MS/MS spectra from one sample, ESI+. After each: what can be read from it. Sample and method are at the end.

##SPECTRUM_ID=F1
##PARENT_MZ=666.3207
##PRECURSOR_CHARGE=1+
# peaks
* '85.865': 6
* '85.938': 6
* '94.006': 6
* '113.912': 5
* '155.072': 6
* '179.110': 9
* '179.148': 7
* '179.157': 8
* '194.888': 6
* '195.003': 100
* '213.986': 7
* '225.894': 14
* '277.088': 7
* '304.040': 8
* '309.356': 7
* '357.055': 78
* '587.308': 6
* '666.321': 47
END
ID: Unknown. Retention 13.3 min.

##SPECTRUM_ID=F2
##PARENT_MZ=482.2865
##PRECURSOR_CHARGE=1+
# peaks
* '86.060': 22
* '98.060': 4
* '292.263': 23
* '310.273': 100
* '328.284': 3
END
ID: Best ion formula, uncertain: C22H45NO8P+. Likely class: Glycerophospholipids. Retention 13.3 min.
Peak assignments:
- 310.273 C19H36NO2+
- 292.263 C19H34NO+
- 98.060 C5H8NO+
- 86.060 C4H8NO+

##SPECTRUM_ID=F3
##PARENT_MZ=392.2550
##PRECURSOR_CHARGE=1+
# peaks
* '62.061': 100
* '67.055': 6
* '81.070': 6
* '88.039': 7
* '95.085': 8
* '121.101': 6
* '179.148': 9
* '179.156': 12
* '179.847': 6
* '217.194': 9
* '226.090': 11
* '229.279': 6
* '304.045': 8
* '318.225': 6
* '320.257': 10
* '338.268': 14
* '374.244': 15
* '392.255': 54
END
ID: Mass differences fit H2O to 374.244. Small ions: 121.101 C9H13+, 95.085 C7H11+, 88.039 C3H6NO2+, 81.070 C6H9+. Retention 13.3 min.

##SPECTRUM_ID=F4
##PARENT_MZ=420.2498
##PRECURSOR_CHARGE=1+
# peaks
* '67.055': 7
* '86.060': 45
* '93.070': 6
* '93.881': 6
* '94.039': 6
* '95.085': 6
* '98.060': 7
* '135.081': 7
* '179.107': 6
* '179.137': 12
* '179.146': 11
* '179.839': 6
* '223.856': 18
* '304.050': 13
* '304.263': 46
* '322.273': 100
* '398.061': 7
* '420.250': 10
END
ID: Mass differences fit H3PO4 to 322.273. Small ions: 135.081 C9H11O+, 98.060 C5H8NO+, 95.085 C7H11+, 94.039 C4H4N3+, 93.070 C7H9+, 86.060 C4H8NO+, 67.055 C5H7+. Retention 13.3 min.

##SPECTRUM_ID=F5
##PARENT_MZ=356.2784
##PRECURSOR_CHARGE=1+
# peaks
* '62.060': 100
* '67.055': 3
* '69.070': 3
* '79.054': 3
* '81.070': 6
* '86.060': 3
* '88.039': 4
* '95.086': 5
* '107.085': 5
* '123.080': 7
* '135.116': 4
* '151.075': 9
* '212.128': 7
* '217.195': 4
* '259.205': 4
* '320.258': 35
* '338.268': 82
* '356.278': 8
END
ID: Tentatively the lipid NAE 18:2;O2 (C20H37NO4, [M+H]+). Retention 13.4 min.
Peak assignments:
- 356.278 C20H38NO4+ precursor
- 338.268 C20H36NO3+
- 320.258 C20H34NO2+
- 212.128 C11H18NO3+
- 151.075 C9H11O2+
- 123.080 C8H11O+
- 107.085 C8H11+
- 95.086 C7H11+
- 88.039 C3H6NO2+
- 81.070 C6H9+
- 62.060 C2H8NO+

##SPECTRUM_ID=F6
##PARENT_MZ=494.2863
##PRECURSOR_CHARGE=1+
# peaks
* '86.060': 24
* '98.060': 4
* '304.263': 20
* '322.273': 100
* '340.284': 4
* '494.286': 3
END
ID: Candidate ion formulas, none certain: C23H45NO8P+ 0.54. The first would be C23H44NO8P as [M+H]+. Assuming C23H45NO8P+: main product ions: 322.273 C20H36NO2+, 304.263 C20H34NO+, 98.060 C5H8NO+, 86.060 C4H8NO+. Retention 13.1 min.

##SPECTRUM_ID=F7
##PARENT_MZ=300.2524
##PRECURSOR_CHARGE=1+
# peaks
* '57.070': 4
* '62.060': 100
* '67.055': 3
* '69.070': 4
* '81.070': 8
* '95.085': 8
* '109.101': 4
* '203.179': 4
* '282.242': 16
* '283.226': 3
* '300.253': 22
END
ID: Tentatively the lipid NAE 15:1;O (C17H33NO3, [M+H]+). Retention 13.3 min.
Peak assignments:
- 300.253 C17H34NO3+ precursor
- 282.242 C17H32NO2+
- 109.101 C8H13+
- 95.085 C7H11+
- 81.070 C6H9+
- 62.060 C2H8NO+

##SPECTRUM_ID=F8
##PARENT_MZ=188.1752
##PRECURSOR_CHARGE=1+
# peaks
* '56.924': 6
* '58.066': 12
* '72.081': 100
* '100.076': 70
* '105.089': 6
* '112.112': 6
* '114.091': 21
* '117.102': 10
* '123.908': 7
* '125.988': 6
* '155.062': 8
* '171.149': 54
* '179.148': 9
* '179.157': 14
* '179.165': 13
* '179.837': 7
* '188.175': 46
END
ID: [M+H]+ of C9H21N3O; a weak lead is N1-Acetylspermidine, CC(=O)NCCCNCCCCN or something close to it. Likely class: Carboximidic acids and derivatives. Retention 13.2 min.
Peak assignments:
- 188.175 C9H22N3O+ precursor
- 171.149 C9H19N2O+
- 117.102 C5H13N2O+
- 114.091 C6H12NO+
- 112.112 C7H14N+
- 100.076 C5H10NO+
- 72.081 C4H10N+
- 58.066 C3H8N+
Structure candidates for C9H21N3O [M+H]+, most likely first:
- N1-Acetylspermidine, CC(=O)NCCCNCCCCN 34%
- not listed 66%

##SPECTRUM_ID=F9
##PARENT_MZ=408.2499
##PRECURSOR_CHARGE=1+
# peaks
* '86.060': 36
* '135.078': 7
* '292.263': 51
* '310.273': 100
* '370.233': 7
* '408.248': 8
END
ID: Best ion formula, uncertain: C19H39NO6P+. Retention 13.4 min.
Peak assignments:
- 408.248 C19H39NO6P+ precursor
- 310.273 C19H36NO2+
- 86.060 C4H8NO+
Structure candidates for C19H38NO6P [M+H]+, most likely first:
- CCCCCCC=CCCCCCCCC(=O)NCC(O)COP(=O)(O)O 26%
- not listed 74%

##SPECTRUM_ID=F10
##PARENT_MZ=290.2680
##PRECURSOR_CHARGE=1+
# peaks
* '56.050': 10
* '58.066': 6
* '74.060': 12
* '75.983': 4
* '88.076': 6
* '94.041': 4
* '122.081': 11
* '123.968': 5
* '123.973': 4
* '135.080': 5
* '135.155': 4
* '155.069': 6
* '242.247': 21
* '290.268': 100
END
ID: Best ion formula, uncertain: C16H36NO3+. This spectrum alone may not be enough to confirm it. Retention 13.1 min.
Peak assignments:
- 290.268 C16H36NO3+ precursor
- 242.247 C15H32NO+
- 122.081 C4H12NO3+
- 88.076 C4H10NO+
- 74.060 C3H8NO+
- 58.066 C3H8N+
- 56.050 C3H6N+
Structure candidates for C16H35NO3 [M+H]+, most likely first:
- N,N-bis(2-hydroxyethyl)dodecan-1-amine oxide, CCCCCCCCCCCC[N+]([O-])(CCO)CCO 39%
- not listed 61%

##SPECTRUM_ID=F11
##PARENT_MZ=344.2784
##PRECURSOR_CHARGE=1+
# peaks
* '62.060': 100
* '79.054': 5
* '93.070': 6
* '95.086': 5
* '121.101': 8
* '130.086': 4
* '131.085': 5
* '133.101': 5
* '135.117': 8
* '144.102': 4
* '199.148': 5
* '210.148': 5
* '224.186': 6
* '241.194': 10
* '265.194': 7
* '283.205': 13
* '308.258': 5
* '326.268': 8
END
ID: Best ion formula, uncertain: C19H38NO4+. Retention 13.3 min.
Peak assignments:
- 326.268 C19H36NO3+
- 308.258 C19H34NO2+
- 241.194 C18H25+
- 144.102 C7H14NO2+
- 135.117 C10H15+
- 133.101 C10H13+
- 131.085 C10H11+
- 130.086 C6H12NO2+
- 121.101 C9H13+
- 95.086 C7H11+
- 93.070 C7H9+
- 79.054 C6H7+
- 62.060 C2H8NO+

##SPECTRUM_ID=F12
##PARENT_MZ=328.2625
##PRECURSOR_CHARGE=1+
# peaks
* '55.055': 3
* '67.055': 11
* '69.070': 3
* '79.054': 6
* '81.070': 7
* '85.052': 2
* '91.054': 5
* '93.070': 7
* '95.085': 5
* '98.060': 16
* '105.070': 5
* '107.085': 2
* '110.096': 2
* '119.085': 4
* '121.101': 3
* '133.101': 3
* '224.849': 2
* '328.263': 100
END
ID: Best ion formula, uncertain: C22H34NO+. Retention 13.4 min.
Peak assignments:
- 328.263 C22H34NO+ precursor
- 133.101 C10H13+
- 121.101 C9H13+
- 119.085 C9H11+
- 110.096 C7H12N+
- 107.085 C8H11+
- 105.070 C8H9+
- 98.060 C5H8NO+
- 95.085 C7H11+
- 93.070 C7H9+
- 91.054 C7H7+
- 81.070 C6H9+
- 79.054 C6H7+
- 69.070 C5H9+
- 67.055 C5H7+
- 55.055 C4H7+
Structure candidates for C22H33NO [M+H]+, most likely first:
- CCC=CCC=CCC=CCC=CCC=CCCCC1=NCCO1 (in silico) 6%
- not listed 94%

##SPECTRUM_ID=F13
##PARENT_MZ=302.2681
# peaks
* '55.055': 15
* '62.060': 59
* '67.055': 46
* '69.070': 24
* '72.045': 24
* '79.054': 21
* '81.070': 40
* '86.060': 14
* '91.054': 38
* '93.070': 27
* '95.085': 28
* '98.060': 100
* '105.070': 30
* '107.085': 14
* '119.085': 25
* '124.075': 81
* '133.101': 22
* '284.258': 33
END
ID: Best ion formula, uncertain: C17H36NO3+. Retention 13.1 min.
Peak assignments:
- 284.258 C17H34NO2+
- 133.101 C10H13+
- 124.075 C7H10NO+
- 119.085 C9H11+
- 107.085 C8H11+
- 105.070 C8H9+
- 98.060 C5H8NO+
- 95.085 C7H11+
- 93.070 C7H9+
- 91.054 C7H7+
- 86.060 C4H8NO+
- 81.070 C6H9+
- 79.054 C6H7+
- 72.045 C3H6NO+
- 69.070 C5H9+
- 67.055 C5H7+
- 62.060 C2H8NO+
- 55.055 C4H7+

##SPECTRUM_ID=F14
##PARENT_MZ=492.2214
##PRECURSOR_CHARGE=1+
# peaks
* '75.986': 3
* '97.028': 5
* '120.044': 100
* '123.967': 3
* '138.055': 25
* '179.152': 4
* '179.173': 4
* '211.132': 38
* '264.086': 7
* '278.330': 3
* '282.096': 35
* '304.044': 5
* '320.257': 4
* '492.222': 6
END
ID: Candidate ion formulas, none certain: C25H34NO9+ 0.74. Assuming C25H34NO9+: main product ions: 304.044 C14H10NO7+, 282.096 C13H16NO6+, 264.086 C13H14NO5+, 211.132 C12H19O3+, 97.028 C5H5O2+. Retention 13.3 min.

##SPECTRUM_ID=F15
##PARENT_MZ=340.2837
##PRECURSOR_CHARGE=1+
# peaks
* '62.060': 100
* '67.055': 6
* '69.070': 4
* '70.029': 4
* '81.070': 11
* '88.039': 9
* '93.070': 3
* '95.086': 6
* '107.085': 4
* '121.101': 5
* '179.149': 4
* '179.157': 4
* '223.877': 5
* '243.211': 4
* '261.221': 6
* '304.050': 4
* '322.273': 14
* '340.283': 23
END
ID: Tentatively the lipid NAE 18:1;O2 (C20H39NO4, [M+H-H2O]+). Retention 13.1 min.
Peak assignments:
- 340.283 C20H38NO3+ precursor
- 322.273 C20H36NO2+
- 261.221 C18H29O+
- 243.211 C18H27+
- 121.101 C9H13+
- 95.086 C7H11+
- 88.039 C3H6NO2+
- 81.070 C6H9+
- 70.029 C3H4NO+
- 67.055 C5H7+
- 62.060 C2H8NO+

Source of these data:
Study design: Untargeted comparative metabolomics of C. elegans wild type and hacl-1 alpha-oxidation mutants, including citronellic acid supplementation and cyclopropane-lipid-deficient bacterial diet. These runs are pooled samples used for MS/MS acquisition.
This injection: run type: pooled QC; method: positive ionization, MS/MS, C18 HPLC-HRMS
Data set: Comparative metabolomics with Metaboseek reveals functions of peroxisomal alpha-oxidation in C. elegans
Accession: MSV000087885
